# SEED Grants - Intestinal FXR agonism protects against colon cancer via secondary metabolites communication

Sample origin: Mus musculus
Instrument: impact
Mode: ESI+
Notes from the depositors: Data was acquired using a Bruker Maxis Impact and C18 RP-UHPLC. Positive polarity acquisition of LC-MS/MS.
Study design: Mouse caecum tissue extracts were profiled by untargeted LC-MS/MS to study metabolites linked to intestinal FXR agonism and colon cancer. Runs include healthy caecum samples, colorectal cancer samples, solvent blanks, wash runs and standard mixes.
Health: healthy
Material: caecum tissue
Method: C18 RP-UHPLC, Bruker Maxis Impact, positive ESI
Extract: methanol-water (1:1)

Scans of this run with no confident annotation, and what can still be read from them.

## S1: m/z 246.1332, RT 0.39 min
84.0465 : 12.3
98.0967 : 12.7 = C6H12N+
110.0611 : 11.7
122.0978 : 17.4
128.0714 : 29.1 = C6H10NO2+
131.0586 : 17.8
136.1109 : 17.9
140.0718 : 12.2
140.1075 : 13.0 = C8H14NO+
164.1052 : 22.1
182.1162 : 75.3
183.1189 : 15.6
184.0957 : 44.8 = C9H14NO3+
200.1280 : 100.0 = C10H18NO3+
ID: Ion formula C11H20NO5+; adduct and structure open. A better scan would help confirm this. (p = 0.94)

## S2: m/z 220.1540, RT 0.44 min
98.0973 : 5.0 = C6H12N+
110.0608 : 5.5 = C6H8NO+
112.1101 : 11.9
128.0691 : 4.5
130.1240 : 8.7
133.0756 : 6.3
140.1111 : 4.7
142.1227 : 17.9 = C8H16NO+
143.1255 : 7.0
146.0806 : 48.6 = C6H12NO3+
150.0647 : 7.6
184.1346 : 24.6
202.1427 : 100.0 = C10H20NO3+
203.1450 : 19.6
ID: [M+H]+ of C10H21NO4; best candidate, uncertain: Miglustat, CCCCN1CC(O)C(O)C(O)C1CO. A better scan would help confirm this. (p = 0.54).
Structure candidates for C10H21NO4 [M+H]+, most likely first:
- Miglustat, CCCCN1CC(O)C(O)C(O)C1CO 0.54
- 2-butyl-6-(hydroxymethyl)piperidine-3,4,5-triol, CCCCC1NC(CO)C(O)C(O)C1O 0.07
- none of these 0.39

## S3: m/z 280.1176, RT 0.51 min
87.0317 : 27.2
103.0553 : 42.4
105.0708 : 26.7
120.0806 : 100.0 = C8H10N+
130.0648 : 41.6 = C9H8N+
131.0547 : 26.9
132.0806 : 86.0 = C9H10N+
144.0817 : 49.0
156.0791 : 37.4
162.0900 : 39.9
192.1024 : 38.4 = C11H14NO2+
214.1424 : 49.5
216.1031 : 28.9
234.1118 : 93.4 = C13H16NO3+
ID: C14H18NO5+; most likely C14H17NO5 as [M+H]+. No structure assigned. A better scan would help confirm this. (p = 0.73)

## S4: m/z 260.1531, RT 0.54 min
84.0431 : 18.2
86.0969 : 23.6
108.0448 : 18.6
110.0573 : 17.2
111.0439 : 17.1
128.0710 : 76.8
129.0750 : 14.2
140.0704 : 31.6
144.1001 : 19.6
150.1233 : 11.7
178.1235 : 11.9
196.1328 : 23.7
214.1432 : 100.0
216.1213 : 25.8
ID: Low-mass fragments fit 86.0969 C5H12N+. Commonly read as 86.0969 (leucine or isoleucine immonium), though other structures fit. No confident formula. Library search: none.

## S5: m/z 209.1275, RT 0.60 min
110.0373 : 3.0
120.0810 : 3.3
128.0498 : 16.2 = C9H6N+
129.0520 : 4.2
133.0796 : 3.4
137.0439 : 28.1
138.0499 : 3.3
146.0589 : 18.5
147.0589 : 4.5
149.1068 : 100.0 = C9H13N2+
150.1099 : 9.3
163.1221 : 5.3 = C10H15N2+
191.1219 : 11.2
209.1280 : 12.4 = precursor
ID: Ion formula probably C11H17N2O2+. (p = 0.76)

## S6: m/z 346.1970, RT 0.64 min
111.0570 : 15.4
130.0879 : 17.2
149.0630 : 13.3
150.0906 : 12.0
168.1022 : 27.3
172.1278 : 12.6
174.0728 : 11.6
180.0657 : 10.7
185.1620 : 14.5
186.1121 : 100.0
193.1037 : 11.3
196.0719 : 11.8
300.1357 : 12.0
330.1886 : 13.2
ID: Low-mass fragments fit 168.1022 C9H14NO2+. No confident formula. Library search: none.

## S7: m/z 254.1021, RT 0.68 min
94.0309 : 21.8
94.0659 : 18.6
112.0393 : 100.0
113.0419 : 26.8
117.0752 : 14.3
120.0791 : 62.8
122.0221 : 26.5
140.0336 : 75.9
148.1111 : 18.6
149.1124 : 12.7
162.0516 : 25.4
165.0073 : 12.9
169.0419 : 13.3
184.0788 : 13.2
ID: C12H16NO5+; most likely C12H15NO5 as [M+H]+. No structure assigned.

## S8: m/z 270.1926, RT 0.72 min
98.0602 : 6.4 = C5H8NO+
114.1100 : 5.9
138.1257 : 28.3
141.1008 : 10.8
147.0898 : 5.4
148.1088 : 6.3 = C5H14N3O2+
161.1030 : 4.8 = C5H13N4O2+
166.1223 : 8.7 = C10H16NO+
183.1479 : 74.3
184.1512 : 6.1
189.0970 : 5.3
211.1438 : 100.0 = C11H19N2O2+
212.1495 : 16.5
270.1911 : 10.0 = precursor
ID: [M+H]+ of C12H23N5O2; a weak lead is cyclo(L-Leu-Arg), CC(C)CC1NC(=O)C(CCCNC(=N)N)NC1=O or something close to it. (p = 0.59).
Structure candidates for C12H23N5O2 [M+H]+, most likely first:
- cyclo(L-Leu-Arg), CC(C)CC1NC(=O)C(CCCNC(=N)N)NC1=O 0.59
- CCC(C)C1NC(=O)C(CCCNC(=N)N)NC1=O (in silico) 0.05
- none of these 0.36

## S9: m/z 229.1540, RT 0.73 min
103.0548 : 5.6 = C8H7+
110.0732 : 6.1
116.0708 : 55.3 = C5H10NO2+
118.0645 : 7.2 = C8H8N+
118.0945 : 7.1
120.0806 : 100.0 = C8H10N+
121.0843 : 13.5
132.1020 : 5.6 = C6H14NO2+
134.0697 : 5.7
147.0912 : 8.3 = C9H11N2+
157.0506 : 5.4
158.0825 : 5.1
163.0904 : 5.9
187.1258 : 5.7
ID: Ion formula probably C11H21N2O3+. (p = 0.54)

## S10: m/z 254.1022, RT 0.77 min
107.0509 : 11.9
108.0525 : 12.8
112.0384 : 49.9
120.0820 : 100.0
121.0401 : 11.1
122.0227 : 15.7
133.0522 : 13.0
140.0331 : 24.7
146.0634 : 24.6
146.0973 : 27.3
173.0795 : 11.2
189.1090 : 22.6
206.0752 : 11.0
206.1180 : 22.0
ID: Ion formula probably C12H16NO5+. A better scan would help confirm this.

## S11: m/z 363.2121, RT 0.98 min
98.0979 : 6.9
150.0931 : 12.0
164.1090 : 9.0
166.1255 : 14.1
168.0924 : 8.1
182.0807 : 9.6 = C9H12NO3+
186.1124 : 60.9 = C9H16NO3+
200.1273 : 100.0 = C10H18NO3+
201.1306 : 13.0
218.1372 : 13.6
234.0776 : 7.4
307.1617 : 11.8
309.1797 : 19.8 = C16H25N2O4+
325.1703 : 7.2
ID: Ion formula probably C16H31N2O7+. A better scan would help confirm this. (p = 0.69).
Structure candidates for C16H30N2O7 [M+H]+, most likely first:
- CC(C)C(NC(=O)C(NCC1(O)OCCC(O)C1O)C(C)C)C(=O)O (in silico) 0.11
- none of these 0.89

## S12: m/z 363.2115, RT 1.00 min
140.0706 : 9.8 = C7H10NO2+
150.0908 : 18.5 = C9H12NO+
164.1049 : 22.6
166.1210 : 14.7
168.1012 : 17.1 = C9H14NO2+
186.1125 : 41.8 = C9H16NO3+
200.1282 : 100.0 = C10H18NO3+
201.1313 : 13.4
228.1174 : 7.2
233.0762 : 7.3 = C8H13N2O6+
263.1782 : 9.7
307.1602 : 9.5
309.1812 : 20.3 = C16H25N2O4+
327.1841 : 9.9
ID: C16H31N2O7+; most likely C16H30N2O7 as [M+H]+. No structure assigned. A better scan would help confirm this. (p = 0.82)

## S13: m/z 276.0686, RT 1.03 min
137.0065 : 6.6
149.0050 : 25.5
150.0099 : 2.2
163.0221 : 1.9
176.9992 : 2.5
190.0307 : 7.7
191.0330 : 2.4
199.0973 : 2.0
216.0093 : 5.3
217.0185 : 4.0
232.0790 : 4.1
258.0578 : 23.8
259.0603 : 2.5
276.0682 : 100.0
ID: Precursor loses H2O to 258.0578, CO2 to 232.0790. No confident formula. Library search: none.

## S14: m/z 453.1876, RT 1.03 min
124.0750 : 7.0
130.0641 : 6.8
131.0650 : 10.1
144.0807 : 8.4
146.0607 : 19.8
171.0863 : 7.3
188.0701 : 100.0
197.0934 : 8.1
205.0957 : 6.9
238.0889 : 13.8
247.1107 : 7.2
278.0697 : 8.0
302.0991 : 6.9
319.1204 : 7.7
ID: Low-mass fragments fit 144.0807 C10H10N+. No confident formula. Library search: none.

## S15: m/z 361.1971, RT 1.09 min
126.0948 : 7.5
128.1068 : 9.2 = C7H14NO+
144.0764 : 7.0
152.1034 : 7.5
164.1057 : 18.9
182.1185 : 22.9
186.1109 : 22.7
200.1285 : 100.0 = C10H18NO3+
201.1300 : 16.0
211.0714 : 7.6
212.0901 : 11.5
218.1380 : 15.7 = C10H20NO4+
307.1625 : 10.3
309.1862 : 17.0
ID: Ion formula probably C16H29N2O7+. A better scan would help confirm this. (p = 0.58)
